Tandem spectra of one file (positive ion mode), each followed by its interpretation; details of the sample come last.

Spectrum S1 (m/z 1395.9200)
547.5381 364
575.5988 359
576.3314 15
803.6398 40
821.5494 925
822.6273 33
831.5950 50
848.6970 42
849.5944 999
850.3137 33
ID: Best ion formula, uncertain: C75H138NaO17P2+. This scan alone may not settle the call. Some main peaks are unassigned, so the spectrum may be mixed. Retention 64.9 min.

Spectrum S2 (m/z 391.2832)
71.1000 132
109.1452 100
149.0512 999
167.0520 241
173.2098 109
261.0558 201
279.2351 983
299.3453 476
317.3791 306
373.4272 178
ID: Best ion formula, uncertain: C24H39O4+. This scan alone may not settle the call. Some main peaks are unassigned, so the spectrum may be mixed. Retention 64.9 min.

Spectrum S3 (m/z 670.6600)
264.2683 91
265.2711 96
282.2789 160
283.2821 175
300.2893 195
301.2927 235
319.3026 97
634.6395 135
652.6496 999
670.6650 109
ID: Precursor loses H2O to 652.6496, 2 H2O to 634.6395. Ranked ion formulas (unconfirmed): C44H84N3O+ (score 0.09, explains 46%). Retention 65.1 min.

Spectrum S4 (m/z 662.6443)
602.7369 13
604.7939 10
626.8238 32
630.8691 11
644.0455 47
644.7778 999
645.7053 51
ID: Ion formula C43H84NO3+; adduct and structure open. This scan alone may not settle the call. Some main peaks are unassigned, so the spectrum may be mixed. Retention 65.1 min.

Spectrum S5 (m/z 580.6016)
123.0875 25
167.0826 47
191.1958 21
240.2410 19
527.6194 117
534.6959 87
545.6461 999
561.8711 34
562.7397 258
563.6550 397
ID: Ion formula C38H78NO2+; adduct and structure open. This scan alone may not settle the call. Some main peaks are unassigned, so the spectrum may be mixed. Retention 65.1 min.

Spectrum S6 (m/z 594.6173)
239.2368 79 C16H31O+
267.2679 366 C18H35O+
295.2993 420 C20H39O+
298.3101 100 C19H40NO+
312.3258 186 C20H42NO+
323.3303 197 C22H43O+
326.3412 91 C21H44NO+
340.3571 95 C22H46NO+
576.6068 627 C39H78NO+ (H2O lost)
594.6160 999 precursor
ID: Ion C39H80NO2+, likely [M+H]+ of C39H79NO2; structure open. This scan alone may not settle the call. Estimated probability 0.77. Retention 65.1 min.

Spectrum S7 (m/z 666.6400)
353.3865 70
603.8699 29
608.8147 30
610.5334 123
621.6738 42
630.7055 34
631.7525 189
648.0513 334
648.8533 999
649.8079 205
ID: Best ion formula, uncertain: C42H84NO4+. Retention 65.2 min.

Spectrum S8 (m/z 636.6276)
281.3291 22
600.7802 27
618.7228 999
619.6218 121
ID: Best ion formula, uncertain: C41H82NO3+. Retention 65.2 min.

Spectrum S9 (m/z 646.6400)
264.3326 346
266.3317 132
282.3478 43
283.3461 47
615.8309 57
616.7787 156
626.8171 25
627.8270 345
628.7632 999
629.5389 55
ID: Best ion formula, uncertain: C43H82NO2+. What was isolated is the M+2 isotope of that ion. Retention 65.2 min.

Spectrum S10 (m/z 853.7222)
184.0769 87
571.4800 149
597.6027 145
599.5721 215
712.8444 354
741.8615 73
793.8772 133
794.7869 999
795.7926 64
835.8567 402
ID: Best ion formula, uncertain: C50H97N2O8+. This ion alone may not settle the call. Some main peaks are unassigned, so the spectrum may be mixed. Retention 65.2 min.

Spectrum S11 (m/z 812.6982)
184.0469 77
390.2793 999 C27H36NO+
392.3660 62
418.4261 70
423.4377 393
605.6935 51 C43H89+
627.6626 51
731.6935 132
763.7224 120
794.7646 235
ID: A weak lead: HexCer 42:1;O2, C48H93NO8, [M+H]+. This scan alone may not settle the call. Estimated probability 0.69. Retention 65.2 min.

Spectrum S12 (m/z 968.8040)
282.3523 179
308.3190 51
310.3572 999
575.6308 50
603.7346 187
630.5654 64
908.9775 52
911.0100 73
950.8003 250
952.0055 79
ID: Best ion formula, uncertain: C57H111NO8P+. This scan alone may not settle the call. Estimated probability 0.75. Retention 65.3 min.

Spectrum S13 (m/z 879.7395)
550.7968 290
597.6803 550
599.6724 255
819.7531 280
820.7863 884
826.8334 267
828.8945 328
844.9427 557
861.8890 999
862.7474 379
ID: Ion formula C52H99N2O8+; adduct and structure open. This ion alone may not settle the call. Retention 65.4 min.

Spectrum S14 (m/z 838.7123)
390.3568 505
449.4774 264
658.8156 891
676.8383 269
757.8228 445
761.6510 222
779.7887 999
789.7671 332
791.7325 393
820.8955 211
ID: Ion formula C50H96NO8+; adduct and structure open. This scan alone may not settle the call. Some main peaks are unassigned, so the spectrum may be mixed. Retention 65.4 min.

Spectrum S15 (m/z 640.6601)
296.3311 76 C20H42N+
300.3257 184 C19H42NO+
324.3621 172 C22H46N+
352.3925 107 C24H50N+
356.3885 249 C23H50NO+
370.3675 665 C23H48NO2+
380.4245 220 C26H54N+
426.4302 999 C27H56NO2+
440.4455 82 C28H58NO2+
606.6544 75
ID: Best ion formula, uncertain: C41H86NO3+. Estimated probability 0.81. Retention 65.4 min.

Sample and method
Sample origin: Homo sapiens
Instrument: LTQ Orbitrap Velos
Time: 0 h
Treatment: icMERS-CoV infection
Method: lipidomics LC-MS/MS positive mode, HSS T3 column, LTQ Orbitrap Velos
Material: primary human airway epithelial cells
Title: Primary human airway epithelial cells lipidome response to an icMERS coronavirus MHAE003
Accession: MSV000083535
